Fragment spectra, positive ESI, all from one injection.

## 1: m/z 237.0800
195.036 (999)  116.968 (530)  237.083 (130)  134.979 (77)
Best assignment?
Probably not a sample metabolite as such: calcium adduct ion, CaC8H21O3S+. RT 2134 s.

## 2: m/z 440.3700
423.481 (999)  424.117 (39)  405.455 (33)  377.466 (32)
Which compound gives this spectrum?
Tentative composition C26H50NO4+. This scan alone may not settle the call. Some main peaks are unassigned, so the spectrum may be mixed. RT 2136 s.

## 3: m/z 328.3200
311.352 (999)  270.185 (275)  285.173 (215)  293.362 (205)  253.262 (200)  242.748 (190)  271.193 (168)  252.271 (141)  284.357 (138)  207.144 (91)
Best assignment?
Composition C20H42NO2+; not identified further. Some main peaks are unassigned, so the spectrum may be mixed. RT 2137 s.

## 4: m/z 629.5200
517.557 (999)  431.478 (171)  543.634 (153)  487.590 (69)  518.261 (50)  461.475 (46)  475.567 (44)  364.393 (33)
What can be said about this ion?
Reads as inorganic or metal-containing ion. RT 2139 s.

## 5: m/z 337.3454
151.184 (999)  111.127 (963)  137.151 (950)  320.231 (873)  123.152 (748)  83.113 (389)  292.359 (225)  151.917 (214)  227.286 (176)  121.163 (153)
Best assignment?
Composition C23H45O+; not identified further. This scan alone may not settle the call. Some main peaks are unassigned, so the spectrum may be mixed. RT 2146 s.

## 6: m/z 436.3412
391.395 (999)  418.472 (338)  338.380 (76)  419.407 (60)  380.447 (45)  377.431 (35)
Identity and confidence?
Tentative composition C26H46NO4+. This scan alone may not settle the call. Some main peaks are unassigned, so the spectrum may be mixed. RT 2147 s.

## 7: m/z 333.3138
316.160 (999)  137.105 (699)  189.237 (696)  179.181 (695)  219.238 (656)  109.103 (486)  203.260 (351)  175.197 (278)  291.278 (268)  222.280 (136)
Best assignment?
Tentative composition C23H41O+. This scan alone may not settle the call. Some main peaks are unassigned, so the spectrum may be mixed. RT 2148 s.

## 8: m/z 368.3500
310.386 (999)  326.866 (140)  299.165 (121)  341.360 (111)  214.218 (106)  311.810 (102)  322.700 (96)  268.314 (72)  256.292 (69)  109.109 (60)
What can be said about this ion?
Tentative composition C23H46NO2+. This scan alone may not settle the call. Some main peaks are unassigned, so the spectrum may be mixed. RT 2150 s.

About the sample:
Organism: Homo sapiens
Instrument: LTQ Orbitrap Velos
Run details: material: primary human airway epithelial cells; time: 24 h; treatment: mock infection; method: lipidomics LC-MS/MS positive mode, HSS T3 column, LTQ Orbitrap Velos
Project: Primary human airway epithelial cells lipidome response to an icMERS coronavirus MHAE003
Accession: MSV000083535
